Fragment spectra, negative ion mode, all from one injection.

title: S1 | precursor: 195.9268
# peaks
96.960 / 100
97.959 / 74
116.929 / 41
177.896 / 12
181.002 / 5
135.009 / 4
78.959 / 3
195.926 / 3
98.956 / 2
Reads as inorganic or metal-containing ion. Confidence 0.80. Elutes at 669 s. Energy setting: 40.

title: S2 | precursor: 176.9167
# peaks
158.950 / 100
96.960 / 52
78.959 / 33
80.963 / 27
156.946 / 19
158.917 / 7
Reads as inorganic or metal-containing ion. Confidence 0.80. The spectrum may be mixed. Elutes at 669 s. Energy setting: 40.

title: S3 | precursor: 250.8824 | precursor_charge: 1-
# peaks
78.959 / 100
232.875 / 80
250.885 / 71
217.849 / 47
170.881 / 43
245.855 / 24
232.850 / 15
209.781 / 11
Reads as inorganic or metal-containing ion. Confidence 0.80. Elutes at 670 s. Energy setting: 40.

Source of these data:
Acquired on: Thermo Q Exactive HF-X Orbitrap
This injection: method: negative ion data-dependent MS/MS; run type: pooled QC; chromatography: HILIC; SeQuant ZIC- pHILIC (150 x 2.1mm,5um); material: Blood (serum)
Study: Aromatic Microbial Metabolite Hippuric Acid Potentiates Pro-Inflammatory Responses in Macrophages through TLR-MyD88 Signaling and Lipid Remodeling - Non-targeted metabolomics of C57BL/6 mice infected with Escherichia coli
